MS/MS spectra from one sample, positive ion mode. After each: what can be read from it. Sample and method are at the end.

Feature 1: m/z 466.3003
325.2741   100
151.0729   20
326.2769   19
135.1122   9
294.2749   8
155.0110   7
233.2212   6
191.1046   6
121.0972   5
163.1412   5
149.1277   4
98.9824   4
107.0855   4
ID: Tentative composition C29H40NO4+. This scan alone may not settle the call. It comes off at 6.5 min.

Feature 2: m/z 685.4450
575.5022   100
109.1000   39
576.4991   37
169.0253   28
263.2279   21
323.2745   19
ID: Tentative composition C37H66O9P+. This scan alone may not settle the call. It comes off at 15.6 min.

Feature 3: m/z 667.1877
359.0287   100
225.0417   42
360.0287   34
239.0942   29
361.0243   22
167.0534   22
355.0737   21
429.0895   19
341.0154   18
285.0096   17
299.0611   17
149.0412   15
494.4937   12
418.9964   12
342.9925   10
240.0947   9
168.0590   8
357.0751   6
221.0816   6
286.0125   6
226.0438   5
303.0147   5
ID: Reads as siloxane background ion. (p = 0.95). It comes off at 14.4 min.

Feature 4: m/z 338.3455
338.3454   100 precursor
282.2789   55 C18H36NO+ loss of C4H8
283.2803   14
184.0772   10
111.0806   9 C7H11O+
95.0851   8 C7H11+
264.2671   6 C18H34N+ loss of C4H10O
97.0635   5 C6H9O+
98.0614   5 C5H8NO+
ID: A weak lead: FA 22:1 amide, C22H43NO, [M+H]+. This scan alone may not settle the call. (p = 0.61). It comes off at 13.6 min.

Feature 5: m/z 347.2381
175.0865   100 C10H11N2O+
347.2333   83 precursor
218.0811   72 C12H12NO3+
149.0703   61 C8H9N2O+
221.0917   58 C11H13N2O3+
287.2114   35 C18H27N2O+ loss of C2H4O2
192.0654   31 C10H10NO3+
159.0656   26
330.2073   21 C20H28NO3+ loss of NH3
158.0617   20 C10H8NO+
244.2061   20 C17H26N+
130.0627   16
270.1871   16 C18H24NO+ loss of C2H7NO2
161.0722   14 C9H9N2O+
176.0907   13
146.0604   12 C9H8NO+
219.0797   12
222.0940   11
329.2238   10 C20H29N2O2+ loss of H2O
172.0762   9 C11H10NO+
174.0542   8 C10H8NO2+
274.2051   8
ID: C20H31N2O3+; most likely C20H30N2O3 as [M+H]+. No structure assigned. (p = 0.89). It comes off at 4.8 min.

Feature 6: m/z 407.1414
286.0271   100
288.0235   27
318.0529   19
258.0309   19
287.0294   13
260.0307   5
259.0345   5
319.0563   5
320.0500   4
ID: C20H23ClN2O5, seen as [M+H]+; assigned to Amlodipine metabolite M9, CCOC(=O)c1c(COCCN)nc(C)c(C(=O)OC)c1-c1ccccc1Cl. Some main peaks are unassigned, so the spectrum may be mixed. It comes off at 3.1 min.

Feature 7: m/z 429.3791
165.0905   100 C10H13O2+
164.0829   18
205.1227   18 C13H17O2+
177.0902   14 C11H13O2+
191.1064   13 C12H15O2+
166.0945   10
163.1115   9 C11H15O+
149.0956   9 C10H13O+
219.1376   8 C14H19O2+
137.0948   6 C9H13O+
ID: C29H49O2+; most likely C29H48O2 as [M+H]+. No structure assigned. (p = 0.74). It comes off at 16.6 min.
Candidates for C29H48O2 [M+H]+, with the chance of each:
- C=C(C)CCCC(C)CCCC(C)CCCC1(C)CCc2c(C)c(O)c(C)c(C)c2O1 (0.30)
- C=C(C)C(CCC(C)CCCC(C)C)CCC1(C)CCc2c(C)c(O)c(C)c(C)c2O1 (0.03)
- other (0.67)

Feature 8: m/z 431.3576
151.0747   100 C9H11O2+
177.0902   38 C11H13O2+
203.1066   29 C13H15O2+
191.1062   13 C12H15O2+
152.0791   13
189.0912   11 C12H13O2+
161.1347   8
217.1214   6 C14H17O2+
192.1086   5
185.0926   4
165.0931   4
149.0969   4 C10H13O+
ID: Tentative composition C28H47O3+. (p = 0.79). It comes off at 9.2 min.
Candidates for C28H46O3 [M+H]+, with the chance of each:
- Cc1c(O)cc2c(c1C)OC(C)(C(=O)CCC(C)CCCC(C)CCCC(C)C)CC2 (in silico) (0.08)
- Cc1c(O)cc2c(c1C)OC(C)(CCCC(C)CCCC(C)CCCC(C)C)CC2=O (0.05)
- Cc1cc(O)c(C=O)c2c1OC(C)(CCCC(C)CCCC(C)CCCC(C)C)CC2 (0.04)
- Cc1c(O)cc2c(c1C)OC(C)(CCCC(C)CCCC(C)CCCC(C)C=O)CC2 (in silico) (0.03)
- other (0.80)

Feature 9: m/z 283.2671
107.0843   100 C8H11+
121.0998   86 C9H13+
135.1154   84 C10H15+
93.0685   73 C7H9+
95.0842   53 C7H11+
149.1311   46 C11H17+
97.0629   40 C6H9O+
109.0998   38 C8H13+
111.0790   33 C7H11O+
97.0999   27 C7H13+
91.0525   21 C7H7+
139.1116   21 C9H15O+
163.1472   20
125.0947   19 C8H13O+
81.0685   15 C6H9+
177.1634   14
111.1162   14 C8H15+
191.1793   12
123.1149   12 C9H15+
79.0533   12 C6H7+
136.1196   12
153.1254   10 C10H17O+
ID: C18H35O2+; most likely C18H34O2 as [M+H]+. No structure assigned. (p = 0.87). It comes off at 8.6 min.

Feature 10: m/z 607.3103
480.1282   100
571.3223   94
572.3279   50
321.1582   50
448.2568   46 C27H34N3O3+
322.1643   42
446.2421   31 C27H32N3O3+
447.2510   27
315.0472   27
481.1319   26
166.0840   17
452.2248   16 C30H30NO3+
323.1757   15
148.0734   13
402.2613   13
449.2556   12
482.1315   11
299.1777   10
481.2133   9
587.2772   9
180.0964   9 C5H14N3O4+
504.1882   8
ID: Tentative composition C33H43N4O7+. This scan alone may not settle the call. (p = 0.60). It comes off at 3.7 min.

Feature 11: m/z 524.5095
264.2683   100 C18H34N+
265.2729   17
282.2785   14 C18H36NO+
252.2736   8
242.2482   4 C15H32NO+
ID: A weak lead: Cer 33:1;O2, C33H65NO3, [M+H]+. This scan alone may not settle the call. (p = 0.57). It comes off at 16.3 min.

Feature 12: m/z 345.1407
201.0464   100 C13H10Cl+
166.0770   59
203.0441   29
165.0699   28 C13H9+
202.0502   15
167.0820   6
ID: [M+H]+ of C19H21ClN2O2, probably De(carboxymethoxy) cetirizine acetic acid, O=C(O)CN1CCN(C(c2ccccc2)c2ccc(Cl)cc2)CC1. (p = 0.78). It comes off at 3.6 min.
Candidates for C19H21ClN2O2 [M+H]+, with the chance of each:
- De(carboxymethoxy) cetirizine acetic acid, O=C(O)CN1CCN(C(c2ccccc2)c2ccc(Cl)cc2)CC1 (0.78)
- other (0.22)

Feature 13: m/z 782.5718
464.2850   100
465.2868   48
184.0727   46 C5H15NO4P+
215.1781   17 C16H23+
126.0193   17 C5H4NO3+
208.0640   15
339.2662   12
524.5045   10 C33H66NO3+
135.1188   9
201.1640   9 C15H21+
302.1432   9
217.1919   7
297.2276   7
466.2811   6
211.1518   6
229.1899   6
229.1555   6
340.2673   5
321.2574   5
257.1834   5
357.2708   5
164.0398   5
ID: A weak lead: PC 36:4, C44H80NO8P, [M+H]+. (p = 0.59). It comes off at 12.9 min.

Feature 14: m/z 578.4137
255.2098   100 C19H27+
560.3912   62 C33H54NO6+ loss of H2O
256.2131   24
161.1314   23 C12H17+
561.3960   21
273.2208   21 C19H29O+
435.2746   20 C25H39O6+
147.1145   12
114.0873   11
109.1012   9 C8H13+
126.1294   9 C8H16N+
159.1190   8
274.2298   8
133.0633   8 C9H9O+
145.1005   7 C11H13+
173.1283   7
562.3903   7
232.0528   6
194.0981   6 C14H12N+
169.1354   6
339.2208   5
255.1503   5
ID: [M+H]+ of C33H55NO7; a weak lead is CC1CCC2(NC1)OC1CC3C4CCC5CC(OC6OC(CO)C(O)C(O)C6O)CCC5(C)C4CCC3(C)C1C2C or something close to it. (p = 0.69). It comes off at 2.8 min.
Candidates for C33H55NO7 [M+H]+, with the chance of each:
- CC1CCC2(NC1)OC1CC3C4CCC5CC(OC6OC(CO)C(O)C(O)C6O)CCC5(C)C4CCC3(C)C1C2C (0.69)
- other (0.31)

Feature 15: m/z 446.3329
430.3304   100
428.3142   52 C27H42NO3+ loss of H2O
273.2210   46 C19H29O+
161.1324   26 C12H17+
255.2097   20 C19H27+
271.2057   18 C19H27O+
431.3338   18
429.3195   13
383.2951   9 C26H39O2+ loss of CH5NO2
156.1016   8 C8H14NO2+
274.2249   7
128.0703   6 C6H10NO2+
256.2157   6
147.1162   6 C11H15+
272.2072   5
381.2770   4 C26H37O2+ loss of CH7NO2
ID: Composition C27H44NO4+; not identified further. Likely class: Steroids and steroid derivatives. (p = 1.00). It comes off at 3.1 min.

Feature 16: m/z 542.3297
146.9805   100 C2H5NaO4P+
337.2696   53
483.2456   26 C23H41NaO7P+ loss of C3H9N
184.0711   20
484.2522   12
542.3243   10 precursor
338.2784   9
95.0874   6
337.2045   5
240.1012   5
163.1481   5 C12H19+
359.2532   4
161.1277   4
245.0443   4
ID: C26H50NNaO7P+; most likely C26H50NO7P as [M+Na]+. No structure assigned. (p = 0.96). It comes off at 6.4 min.

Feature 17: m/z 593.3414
344.1720   100
343.1651   61
345.1754   23
593.3333   19 precursor
468.2482   17
469.2561   12 C28H37O6+
470.2606   5
ID: C33H45N4O6+; most likely C33H44N4O6 as [M+H]+. No structure assigned. Likely class: Tetrapyrroles and derivatives. (p = 0.74). It comes off at 2.9 min.
Candidates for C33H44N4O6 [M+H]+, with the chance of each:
- CCC1=C(C)C(Cc2[nH]c(C=C3N=C(CC4NC(=O)C(C)C4CC)C(C)=C3CCC(=O)O)c(CCC(=O)O)c2C)NC1=O (in silico) (0.16)
- other (0.84)

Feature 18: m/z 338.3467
107.0851   100 C8H11+
135.1171   100 C10H15+
97.0996   75 C7H13+
149.1318   74 C11H17+
100.0760   73 C5H10NO+
121.0987   71
93.0679   62
95.0841   52 C7H11+
114.0914   52 C6H12NO+
153.1290   46 C10H17O+
109.1000   40 C8H13+
111.0786   40 C7H11O+
97.0641   38 C6H9O+
296.3328   37 C20H42N+ loss of C2H2O
139.1091   36
282.2796   34 C18H36NO+ loss of C4H8
125.0948   33 C8H13O+
163.1463   32 C12H19+
177.1646   28 C13H21+
142.1224   27 C8H16NO+
303.2986   27
123.1158   24 C9H15+
ID: C22H44NO+; most likely C22H43NO as [M+H]+. No structure assigned. Likely class: Fatty Acyls. (p = 0.97). It comes off at 13.7 min.

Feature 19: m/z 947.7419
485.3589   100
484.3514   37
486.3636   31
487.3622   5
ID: Tentative composition C58H100NaO8+. This ion alone may not settle the call. (p = 0.70). It comes off at 10.1 min.

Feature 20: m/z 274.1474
189.0549   100 C11H9O3+ loss of C5H11N
147.0452   35 C9H7O2+
161.0592   33 C10H9O2+
123.0429   25 C7H7O2+
171.0435   23 C11H7O2+
274.1441   21 precursor
143.0486   21 C10H7O+
115.0538   21 C9H7+
133.0647   18 C9H9O+
152.1039   15
190.0579   14
151.0981   11
119.0508   9 C8H7O+
153.1083   6
105.0685   6 C8H9+
144.0557   5
148.0436   5
226.1172   4
185.1005   4
ID: C16H20NO3+; most likely C16H19NO3 as [M+H]+. No structure assigned. (p = 0.78). It comes off at 3.3 min.

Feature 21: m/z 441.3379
158.0338   100
305.2785   59 C19H38NaO+
199.0724   21 C11H12NaO2+
159.0360   11
160.0498   10
306.2871   9
176.0479   8
149.1022   5
203.1045   5
147.1160   5
205.1232   5 C13H17O2+
173.1377   5
251.0552   5
422.3205   4
422.2804   4
287.2001   4
190.0928   4
149.1377   4
353.2346   4
ID: Tentative composition C27H46NaO3+. This ion alone may not settle the call. (p = 0.66). It comes off at 11.6 min.

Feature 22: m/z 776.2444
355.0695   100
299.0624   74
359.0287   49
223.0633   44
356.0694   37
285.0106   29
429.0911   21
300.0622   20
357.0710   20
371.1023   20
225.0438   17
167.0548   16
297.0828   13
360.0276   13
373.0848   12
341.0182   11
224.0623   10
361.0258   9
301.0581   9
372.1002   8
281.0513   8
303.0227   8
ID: Reads as siloxane background ion. (p = 0.95). It comes off at 15.4 min.

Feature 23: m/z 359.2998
135.1155   100 C10H15+
149.1314   90 C11H17+
107.0846   73 C8H11+
95.0845   67 C7H11+
121.0994   63 C9H13+
109.0990   52
133.0999   50 C10H13+
147.1147   49
163.1461   43 C12H19+
189.1611   34
195.1366   33 C12H19O2+
161.1317   31 C12H17+
93.0685   29 C7H9+
177.1608   23
159.1152   23 C12H15+
163.1107   21 C11H15O+
177.1256   21 C12H17O+
175.1473   20 C13H19+
181.1185   19
235.1689   18 C15H23O2+
249.1838   18 C16H25O2+
203.1784   16 C15H23+
ID: Tentatively Lithocholic acid, CC(CCC(=O)O)C1CCC2C3CCC4CC(O)CCC4(C)C3CCC12C (C24H40O3, [M+H-H2O]+). (p = 0.60). It comes off at 7.8 min.
Candidates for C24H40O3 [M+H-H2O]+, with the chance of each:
- Lithocholic acid, CC(CCC(=O)O)C1CCC2C3CCC4CC(O)CCC4(C)C3CCC12C (0.60)
- CC(CCC(=O)O)C1CCC2C3CCC4CCCC(O)C4(C)C3CCC12C (0.04)
- 7alpha-Hydroxy-5beta-cholan-24-oic Acid, CC(CCC(=O)O)C1CCC2C3C(O)CC4CCCCC4(C)C3CCC12C (0.03)
- other (0.33)

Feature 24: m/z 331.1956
215.1058   100 C14H15O2+
285.1840   44 C19H25O2+ loss of CH2O2
267.1741   41 C19H23O+ loss of CH2O2 + H2O
191.1066   32 C12H15O2+
225.1269   29 C16H17O+
197.0949   28 C14H13O+
243.1365   27 C16H19O2+ loss of C4H8O2
173.0588   23 C11H9O2+
229.1235   17 C15H17O2+
216.1082   16
205.1221   14 C13H17O2+
203.1061   13 C13H15O2+
286.1881   13
169.1003   10 C13H13+
217.1214   10 C14H17O2+
187.0746   10 C12H11O2+
200.0826   9
242.1311   9
245.1550   8 C16H21O2+ loss of C4H6O2
183.0782   8 C13H11O+
211.1125   8 C15H15O+
268.1760   7
ID: Tentatively Carnosol, CC(C)c1cc2c(c(O)c1O)C13CCCC(C)(C)C1CC2OC3=O (C20H26O4, [M+H]+). Likely class: Prenol lipids. (p = 0.64). It comes off at 6.3 min.
Candidates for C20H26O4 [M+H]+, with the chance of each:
- Carnosol, CC(C)c1cc2c(c(O)c1O)C13CCCC(C)(C)C1CC2OC3=O (0.64)
- CC(C)c1cc2c(c(O)c1O)C1C3CCC(C)(C)C1CC2OC3=O (0.05)
- CC(C)c1cc(O)c2c(c1O)C1CC3C(C)(C)CCCC23C(=O)O1 (0.04)
- CC(C)C1=CC(=O)C2=C(CCC3C(C)(C)CCCC23C(=O)O)C1=O (0.03)
- other (0.24)

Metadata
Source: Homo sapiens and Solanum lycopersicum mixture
Instrument: maXis
Study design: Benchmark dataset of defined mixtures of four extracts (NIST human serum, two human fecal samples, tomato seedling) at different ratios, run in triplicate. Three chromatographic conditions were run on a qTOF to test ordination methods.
This injection: extract: 70/30 methanol/water, SPE Oasis HLB; serum percent: 25; material: mixture of human serum (NIST SRM 1950), human fecal extracts and tomato seedling extract
Study: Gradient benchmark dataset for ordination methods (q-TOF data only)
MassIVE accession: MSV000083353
